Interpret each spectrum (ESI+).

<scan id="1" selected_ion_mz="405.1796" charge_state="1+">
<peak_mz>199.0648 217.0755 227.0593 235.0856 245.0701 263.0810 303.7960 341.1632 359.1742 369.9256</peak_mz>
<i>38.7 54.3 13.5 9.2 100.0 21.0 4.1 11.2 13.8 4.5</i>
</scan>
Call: Ranked ion formulas (unconfirmed): C15H35O8P2+ (score 0.17, explains 91%). Mass differences fit CH2O2 to 359.1742, CH2O2 + H2O to 341.1632. Retention 48 s.

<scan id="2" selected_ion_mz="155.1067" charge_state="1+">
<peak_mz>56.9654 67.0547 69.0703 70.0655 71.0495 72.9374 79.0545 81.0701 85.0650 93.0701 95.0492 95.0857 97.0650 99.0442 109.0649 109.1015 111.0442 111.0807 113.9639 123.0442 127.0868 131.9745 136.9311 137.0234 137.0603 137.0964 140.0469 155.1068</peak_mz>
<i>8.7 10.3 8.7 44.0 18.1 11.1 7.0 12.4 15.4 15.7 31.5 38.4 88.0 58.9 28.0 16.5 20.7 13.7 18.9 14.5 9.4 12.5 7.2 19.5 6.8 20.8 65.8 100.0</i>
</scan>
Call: Mass differences fit H2O to 137.0964, C2H6O to 109.0649, C4H8 to 99.0442, C2H4O2 to 95.0857. By mass alone: 137.0964 C9H13O+, 127.0868 C6H11N2O+, 111.0807 C7H11O+, 111.0442 C6H7O2+, 109.1015 C8H13+, 109.0649 C7H9O+, 99.0442 C5H7O2+, 97.0650 C6H9O+, 95.0857 C7H11+, 95.0492 C6H7O+, 93.0701 C7H9+, 85.0650 C5H9O+, 81.0701 C6H9+, 79.0545 C6H7+, 71.0495 C4H7O+, 69.0703 C5H9+, 67.0547 C5H7+. Retention 48 s.

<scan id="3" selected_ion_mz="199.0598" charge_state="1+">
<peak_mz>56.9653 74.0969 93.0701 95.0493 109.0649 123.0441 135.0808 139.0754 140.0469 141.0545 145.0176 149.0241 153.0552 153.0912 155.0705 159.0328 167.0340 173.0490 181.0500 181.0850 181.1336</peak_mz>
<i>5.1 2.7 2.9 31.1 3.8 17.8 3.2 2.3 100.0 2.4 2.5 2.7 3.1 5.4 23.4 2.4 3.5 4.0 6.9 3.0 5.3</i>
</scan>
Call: Likely Syringic acid, COc1cc(C(=O)O)cc(OC)c1O (C9H10O5, [M+H]+). Class: Benzene and substituted derivatives. Confidence 0.80. Retention 51 s.
Annotated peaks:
- 95.0493 C6H7O+
- 123.0441 C7H7O2+ loss of C2H4O3
- 140.0469 C7H8O3+•
- 155.0705 C8H11O3+ loss of CO2
- 181.0500 C9H9O4+ loss of H2O
Candidates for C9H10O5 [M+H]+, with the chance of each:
- Syringic acid, COc1cc(C(=O)O)cc(OC)c1O 0.80
- something else 0.20

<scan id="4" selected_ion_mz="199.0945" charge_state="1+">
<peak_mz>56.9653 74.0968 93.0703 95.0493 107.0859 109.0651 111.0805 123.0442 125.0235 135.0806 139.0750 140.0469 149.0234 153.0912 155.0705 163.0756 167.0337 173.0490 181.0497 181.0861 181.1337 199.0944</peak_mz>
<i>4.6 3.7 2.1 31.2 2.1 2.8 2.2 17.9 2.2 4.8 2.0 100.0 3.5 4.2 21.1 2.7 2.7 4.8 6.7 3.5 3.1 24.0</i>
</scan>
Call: By mass alone: 155.0705 C8H11O3+, 123.0442 C7H7O2+. Retention 52 s.

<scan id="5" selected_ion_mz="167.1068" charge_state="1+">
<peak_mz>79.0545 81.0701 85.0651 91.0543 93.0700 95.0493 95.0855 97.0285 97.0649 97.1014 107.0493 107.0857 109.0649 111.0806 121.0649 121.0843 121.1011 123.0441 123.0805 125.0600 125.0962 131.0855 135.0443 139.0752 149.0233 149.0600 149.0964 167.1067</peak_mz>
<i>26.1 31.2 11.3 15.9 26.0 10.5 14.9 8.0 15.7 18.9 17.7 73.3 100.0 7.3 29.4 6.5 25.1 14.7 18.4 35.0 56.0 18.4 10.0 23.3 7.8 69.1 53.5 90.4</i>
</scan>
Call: Ion C10H15O2+, likely [M+H]+ of C10H14O2; structure open. Confidence 0.84. Retention 54 s.
Annotated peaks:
- 79.0545 C6H7+ loss of C4H8O2
- 81.0701 C6H9+ loss of C4H6O2
- 85.0651 C5H9O+ loss of C5H6O
- 91.0543 C7H7+ loss of C3H8O2
- 93.0700 C7H9+ loss of C3H6O2
- 95.0493 C6H7O+ loss of C4H8O
- 95.0855 C7H11+ loss of C3H4O2
- 97.0285 C5H5O2+ loss of C5H10
- 97.0649 C6H9O+ loss of C4H6O
- 97.1014 C7H13+ loss of C3H2O2
- 107.0493 C7H7O+ loss of C3H8O
- 107.0857 C8H11+ loss of C2H4O2
- 109.0649 C7H9O+ loss of C3H6O
- 111.0806 C7H11O+ loss of C3H4O
- 121.0649 C8H9O+ loss of C2H6O
- 121.1011 C9H13+ loss of CH2O2
- 123.0441 C7H7O2+ loss of C3H8
- 123.0805 C8H11O+ loss of C2H4O
- 125.0600 C7H9O2+ loss of C3H6
- 125.0962 C8H13O+ loss of C2H2O
- 131.0855 C10H11+ loss of 2 H2O
- 139.0752 C8H11O2+ loss of C2H4
- 149.0964 C10H13O+ loss of H2O
- 167.1067 C10H15O2+ precursor

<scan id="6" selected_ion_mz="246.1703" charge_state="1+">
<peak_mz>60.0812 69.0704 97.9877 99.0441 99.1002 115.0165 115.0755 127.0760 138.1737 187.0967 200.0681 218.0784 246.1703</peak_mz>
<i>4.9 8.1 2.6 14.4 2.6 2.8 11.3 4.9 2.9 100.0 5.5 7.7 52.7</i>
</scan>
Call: Ion C12H24NO4+, likely [M]+ of C12H24NO4; structure open. Class: Organonitrogen compounds. Confidence 0.89. Retention 54 s.
Annotated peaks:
- 60.0812 C3H10N+
- 69.0704 C5H9+
- 99.0441 C5H7O2+
- 115.0755 C6H11O2+
- 127.0760 C7H11O2+
- 187.0967 C9H15O4+ loss of C3H9N
- 246.1703 C12H24NO4+ precursor

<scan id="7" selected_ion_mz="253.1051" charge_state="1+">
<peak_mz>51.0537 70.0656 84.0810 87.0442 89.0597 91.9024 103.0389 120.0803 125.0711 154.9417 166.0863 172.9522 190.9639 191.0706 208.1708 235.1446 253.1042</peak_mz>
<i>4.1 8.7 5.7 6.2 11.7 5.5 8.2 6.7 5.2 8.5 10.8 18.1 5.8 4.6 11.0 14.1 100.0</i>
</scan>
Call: By mass alone: 125.0711 C6H9N2O+, 120.0803 C8H10N+, 103.0389 C4H7O3+, 89.0597 C4H9O2+, 87.0442 C4H7O2+, 84.0810 C5H10N+, 70.0656 C4H8N+. Retention 54 s.

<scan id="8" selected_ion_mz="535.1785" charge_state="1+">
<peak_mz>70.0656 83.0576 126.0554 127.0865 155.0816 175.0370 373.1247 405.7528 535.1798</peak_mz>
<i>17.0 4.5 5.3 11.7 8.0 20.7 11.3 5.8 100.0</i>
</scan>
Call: Mass differences fit C6H10O5 to 373.1247. By mass alone: 155.0816 C7H11N2O2+, 127.0865 C6H11N2O+, 126.0554 C6H8NO2+, 70.0656 C4H8N+. Retention 55 s.

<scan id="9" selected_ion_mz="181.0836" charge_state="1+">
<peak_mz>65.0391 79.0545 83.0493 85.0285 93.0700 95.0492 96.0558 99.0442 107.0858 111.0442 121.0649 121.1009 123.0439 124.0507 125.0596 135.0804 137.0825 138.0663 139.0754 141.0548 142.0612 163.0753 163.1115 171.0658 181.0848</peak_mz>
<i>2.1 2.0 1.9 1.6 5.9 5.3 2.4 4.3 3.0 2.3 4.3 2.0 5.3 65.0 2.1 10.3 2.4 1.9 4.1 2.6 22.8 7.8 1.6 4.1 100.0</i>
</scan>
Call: Ion formula probably C10H13O3+. Retention 56 s.

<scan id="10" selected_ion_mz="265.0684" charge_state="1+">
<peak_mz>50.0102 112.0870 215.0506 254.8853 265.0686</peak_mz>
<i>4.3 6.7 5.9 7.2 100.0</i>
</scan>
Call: Ion formula C11H14NaO6+; adduct and structure open. This ion alone may not settle the call. Retention 56 s.

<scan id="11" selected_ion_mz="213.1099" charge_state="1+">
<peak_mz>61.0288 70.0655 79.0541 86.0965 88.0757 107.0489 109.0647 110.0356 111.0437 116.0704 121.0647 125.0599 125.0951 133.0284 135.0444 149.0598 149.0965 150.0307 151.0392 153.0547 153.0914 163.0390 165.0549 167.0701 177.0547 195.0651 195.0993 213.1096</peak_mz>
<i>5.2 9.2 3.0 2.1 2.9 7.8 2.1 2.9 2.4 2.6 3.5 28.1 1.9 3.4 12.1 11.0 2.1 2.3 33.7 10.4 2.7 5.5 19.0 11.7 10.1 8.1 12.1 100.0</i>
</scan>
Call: Mass differences fit H2O to 195.0993. By mass alone: 153.0547 C8H9O3+, 107.0489 C7H7O+, 88.0757 C4H10NO+, 70.0655 C4H8N+, 61.0288 C2H5O2+. Retention 56 s.

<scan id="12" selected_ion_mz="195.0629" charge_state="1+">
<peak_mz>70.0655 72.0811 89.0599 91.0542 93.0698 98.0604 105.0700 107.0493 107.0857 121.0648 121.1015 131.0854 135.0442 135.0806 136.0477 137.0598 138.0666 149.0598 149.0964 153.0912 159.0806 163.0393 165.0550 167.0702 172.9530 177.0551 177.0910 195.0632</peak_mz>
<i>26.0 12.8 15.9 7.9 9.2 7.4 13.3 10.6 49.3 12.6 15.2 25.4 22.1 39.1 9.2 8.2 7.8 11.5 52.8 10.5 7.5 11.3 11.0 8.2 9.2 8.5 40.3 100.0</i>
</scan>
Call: By mass alone: 138.0666 C6H8N3O+, 93.0698 C7H9+, 89.0599 C4H9O2+. Retention 57 s.

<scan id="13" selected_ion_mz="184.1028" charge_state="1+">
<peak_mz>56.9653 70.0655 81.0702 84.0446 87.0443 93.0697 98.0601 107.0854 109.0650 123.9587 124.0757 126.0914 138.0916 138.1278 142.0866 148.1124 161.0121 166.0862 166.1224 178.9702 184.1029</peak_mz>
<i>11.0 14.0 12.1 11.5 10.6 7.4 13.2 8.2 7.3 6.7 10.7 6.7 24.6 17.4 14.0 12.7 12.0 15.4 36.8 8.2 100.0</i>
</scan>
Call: By mass alone: 138.1278 C9H16N+, 107.0854 C8H11+. Retention 57 s.

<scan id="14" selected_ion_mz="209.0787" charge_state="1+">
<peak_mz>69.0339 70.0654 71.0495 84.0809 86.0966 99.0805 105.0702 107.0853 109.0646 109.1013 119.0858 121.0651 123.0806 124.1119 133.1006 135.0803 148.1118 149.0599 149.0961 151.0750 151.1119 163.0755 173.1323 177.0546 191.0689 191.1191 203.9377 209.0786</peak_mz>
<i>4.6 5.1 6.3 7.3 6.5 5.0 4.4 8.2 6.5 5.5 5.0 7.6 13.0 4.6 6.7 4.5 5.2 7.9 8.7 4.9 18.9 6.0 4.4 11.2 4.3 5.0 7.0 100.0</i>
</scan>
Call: Mass differences fit H2O to 191.0689. By mass alone: 135.0803 C9H11O+, 123.0806 C8H11O+, 109.1013 C8H13+, 109.0646 C7H9O+, 107.0853 C8H11+, 99.0805 C6H11O+, 71.0495 C4H7O+, 70.0654 C4H8N+, 69.0339 C4H5O+. Retention 58 s.

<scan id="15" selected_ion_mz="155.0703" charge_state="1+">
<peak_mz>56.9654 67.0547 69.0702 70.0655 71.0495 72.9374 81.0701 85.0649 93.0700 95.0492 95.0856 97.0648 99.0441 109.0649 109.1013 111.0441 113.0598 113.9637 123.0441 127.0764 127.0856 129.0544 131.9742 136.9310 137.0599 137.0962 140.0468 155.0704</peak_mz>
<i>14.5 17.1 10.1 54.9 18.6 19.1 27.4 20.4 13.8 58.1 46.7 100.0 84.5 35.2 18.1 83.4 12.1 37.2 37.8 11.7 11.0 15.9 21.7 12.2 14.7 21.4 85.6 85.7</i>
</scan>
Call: Mass differences fit CH4O to 123.0441, CH2O2 to 109.0649, C2H4O2 to 95.0492, C2H2O3 to 81.0701. By mass alone: 123.0441 C7H7O2+, 113.0598 C6H9O2+, 111.0441 C6H7O2+, 109.0649 C7H9O+, 99.0441 C5H7O2+, 97.0648 C6H9O+, 95.0856 C7H11+, 95.0492 C6H7O+, 93.0700 C7H9+, 85.0649 C5H9O+, 81.0701 C6H9+, 71.0495 C4H7O+, 69.0702 C5H9+, 67.0547 C5H7+. Retention 58 s.

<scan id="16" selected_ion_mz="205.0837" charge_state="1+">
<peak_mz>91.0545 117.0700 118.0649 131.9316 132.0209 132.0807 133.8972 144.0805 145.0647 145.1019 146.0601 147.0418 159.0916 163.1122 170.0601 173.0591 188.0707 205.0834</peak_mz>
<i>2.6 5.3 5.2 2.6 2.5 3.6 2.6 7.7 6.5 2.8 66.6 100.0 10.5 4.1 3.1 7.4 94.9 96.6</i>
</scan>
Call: Ion formula probably C10H14NaO3+. This scan alone may not settle the call. Retention 59 s.

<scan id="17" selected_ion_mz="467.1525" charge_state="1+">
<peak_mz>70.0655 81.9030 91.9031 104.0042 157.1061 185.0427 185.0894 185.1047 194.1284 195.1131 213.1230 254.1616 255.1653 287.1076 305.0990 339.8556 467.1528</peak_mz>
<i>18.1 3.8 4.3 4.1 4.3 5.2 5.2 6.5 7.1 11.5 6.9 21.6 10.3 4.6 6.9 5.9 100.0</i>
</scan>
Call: Mass differences fit C6H10O5 to 305.0990. By mass alone: 70.0655 C4H8N+. Retention 60 s.

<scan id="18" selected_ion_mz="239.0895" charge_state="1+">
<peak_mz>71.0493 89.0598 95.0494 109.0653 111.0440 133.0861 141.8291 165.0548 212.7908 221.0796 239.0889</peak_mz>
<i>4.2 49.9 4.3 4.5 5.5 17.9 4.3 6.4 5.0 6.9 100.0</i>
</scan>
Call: Ion C10H16NaO5+, likely [M+Na]+ of C10H16O5; structure open. This scan alone may not settle the call. Confidence 0.83. Retention 63 s.
Annotated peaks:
- 71.0493 C4H7O+
- 89.0598 C4H9O2+
- 95.0494 C6H7O+
- 109.0653 C7H9O+
- 111.0440 C6H7O2+
- 133.0861 C6H13O3+
- 165.0548 C9H9O3+ loss of CH7NaO2
- 239.0889 C10H16NaO5+ precursor

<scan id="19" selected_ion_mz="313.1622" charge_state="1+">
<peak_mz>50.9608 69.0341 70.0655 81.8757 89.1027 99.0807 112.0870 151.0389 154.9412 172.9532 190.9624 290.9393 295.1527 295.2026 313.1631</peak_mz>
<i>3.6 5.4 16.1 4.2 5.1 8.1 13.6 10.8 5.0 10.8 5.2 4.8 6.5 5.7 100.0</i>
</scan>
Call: Mass differences fit H2O to 295.1527. By mass alone: 112.0870 C5H10N3+, 99.0807 C6H11O+, 70.0655 C4H8N+, 69.0341 C4H5O+. Retention 66 s.

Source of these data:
Organism: Homo sapiens
Mass spectrometer: Q Exactive
Extract: methanol-water (4:1)
Clinical group: Staphylococcus aureus device infection
Method: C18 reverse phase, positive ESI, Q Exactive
Time: day 15
Treatment: bacteriophage therapy with antibiotics
Material: saliva swab
Study: Bacteriophage
Keywords: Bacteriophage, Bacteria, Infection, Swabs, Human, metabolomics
